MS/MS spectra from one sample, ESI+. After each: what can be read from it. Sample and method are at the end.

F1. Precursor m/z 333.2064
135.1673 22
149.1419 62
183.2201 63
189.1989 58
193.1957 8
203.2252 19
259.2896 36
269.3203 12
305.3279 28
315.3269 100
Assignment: The ion is C20H29O4+. A better scan would help confirm this. Some main peaks are unassigned, so the spectrum may be mixed. Elutes at 15.3 min.

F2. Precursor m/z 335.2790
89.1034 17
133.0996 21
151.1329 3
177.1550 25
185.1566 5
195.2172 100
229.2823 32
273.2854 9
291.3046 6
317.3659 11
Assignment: The ion is C18H39O5+. A better scan would help confirm this. Some main peaks are unassigned, so the spectrum may be mixed. Elutes at 15.3 min.

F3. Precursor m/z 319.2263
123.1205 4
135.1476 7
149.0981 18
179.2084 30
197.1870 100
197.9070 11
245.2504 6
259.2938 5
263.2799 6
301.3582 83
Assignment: The ion is C20H31O3+. A better scan would help confirm this. Some main peaks are unassigned, so the spectrum may be mixed. Elutes at 15.4 min.

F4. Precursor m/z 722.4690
191.1766 9
233.2246 12
235.1530 49 "C11H23O5+"
277.2769 58
279.1478 22 "C15H21NO4+•"
321.2949 30
323.2157 12
367.2912 10
593.4471 34
705.6473 100
Assignment: The ion is C36H68NO13+. A better scan would help confirm this. Elutes at 15.4 min.

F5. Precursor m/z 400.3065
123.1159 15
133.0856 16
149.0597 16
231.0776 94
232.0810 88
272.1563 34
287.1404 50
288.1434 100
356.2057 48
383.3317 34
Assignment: Ion formula probably C22H42NO5+. A better scan would help confirm this. Some main peaks are unassigned, so the spectrum may be mixed. Elutes at 15.4 min.

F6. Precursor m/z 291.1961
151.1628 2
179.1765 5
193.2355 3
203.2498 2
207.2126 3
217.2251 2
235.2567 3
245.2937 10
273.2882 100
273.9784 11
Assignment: The ion is C18H27O3+. A better scan would help confirm this. Some main peaks are unassigned, so the spectrum may be mixed. Elutes at 15.4 min.

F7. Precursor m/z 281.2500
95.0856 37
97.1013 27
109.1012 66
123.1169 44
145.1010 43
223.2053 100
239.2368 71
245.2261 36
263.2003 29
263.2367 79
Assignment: No annotation. Elutes at 15.5 min.

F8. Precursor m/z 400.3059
121.0647 28 "C8H9O+"
133.0860 22
165.0909 41 "C10H13O2+"
177.1115 4
209.1168 13 "C12H17O3+"
231.0781 32
271.1538 100 "C14H23O5+ (piece *c1ccc(OCCOCCOCCOCCO)cc1)"
277.2162 7
287.1406 30
355.2025 11
Assignment: [M+NH4]+ of C22H38O5, probably Triton X-45(n=4), CC(C)(C)CC(C)(C)c1ccc(OCCOCCOCCOCCO)cc1. Elutes at 15.5 min.
Ranked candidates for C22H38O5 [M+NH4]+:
Triton X-45(n=4), CC(C)(C)CC(C)(C)c1ccc(OCCOCCOCCOCCO)cc1 (0.72)
CCCCCC(C)(C)c1ccc(OCCOCCOCCOCCO)cc1 (0.04)
none of these (0.24)

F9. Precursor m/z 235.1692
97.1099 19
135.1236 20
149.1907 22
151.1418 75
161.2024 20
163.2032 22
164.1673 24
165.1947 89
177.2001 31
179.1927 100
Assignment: The ion is C15H23O2+. A better scan would help confirm this. Some main peaks are unassigned, so the spectrum may be mixed. Elutes at 15.6 min.

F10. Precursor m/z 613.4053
116.1071 96 "C6H14NO+"
123.1169 11 "C9H15+"
142.1227 5 "C8H16NO+"
166.1590 3
198.1852 6 "C12H24NO+"
216.1230 14 "C10H18NO4+"
298.2014 20 "C16H28NO4+"
399.2854 10 "C21H39N2O5+"
481.3628 3
613.4062 100 "C32H57N2O9+ (precursor)"
Assignment: C32H57N2O9+; most likely C32H56N2O9 as [M+H]+. No structure assigned. Elutes at 15.6 min.

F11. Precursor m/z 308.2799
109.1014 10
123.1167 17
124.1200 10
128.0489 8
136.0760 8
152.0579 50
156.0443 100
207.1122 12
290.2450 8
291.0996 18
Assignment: No annotation. Elutes at 15.7 min.

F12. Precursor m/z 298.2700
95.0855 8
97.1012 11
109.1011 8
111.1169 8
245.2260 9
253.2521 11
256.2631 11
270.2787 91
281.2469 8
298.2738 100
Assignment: By mass alone: 97.1012 C7H13+, 95.0855 C7H11+. Elutes at 15.7 min.

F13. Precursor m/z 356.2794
121.0647 19 "C8H9O+"
123.1169 18 "C9H15+"
143.0936 19
149.0595 100 "C9H9O2+"
165.0911 16 "C10H13O2+"
166.0940 18
216.1222 18 "C10H18NO4+"
227.1273 32 "C12H19O4+"
228.1312 48
250.1542 25
Assignment: Ion formula probably C20H38NO4+. A better scan would help confirm this. Elutes at 15.7 min.

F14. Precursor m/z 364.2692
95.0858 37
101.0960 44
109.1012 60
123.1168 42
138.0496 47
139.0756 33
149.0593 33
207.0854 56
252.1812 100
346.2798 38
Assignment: Candidate ion formulas, none certain: C18H38NO6+, score 0.57. If C18H38NO6+: assigned ions: 252.1812 C11H26NO5+, 207.0854 C8H15O6+, 149.0593 C9H9O2+, 139.0756 C8H11O2+, 123.1168 C9H15+, 109.1012 C8H13+, 101.0960 C6H13O+, 95.0858 C7H11+. Elutes at 15.7 min.

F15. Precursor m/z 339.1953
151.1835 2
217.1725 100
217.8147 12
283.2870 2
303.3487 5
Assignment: The ion is C22H27O3+. A better scan would help confirm this. Some main peaks are unassigned, so the spectrum may be mixed. Elutes at 15.8 min.

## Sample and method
Species: Homo sapiens
Instrument: LTQ Orbitrap Velos
Sample metadata: time: 36 h; treatment: icMERS-CoV infection; method: lipidomics LC-MS/MS positive mode, HSS T3 column, LTQ Orbitrap Velos; material: primary human airway epithelial cells
Dataset: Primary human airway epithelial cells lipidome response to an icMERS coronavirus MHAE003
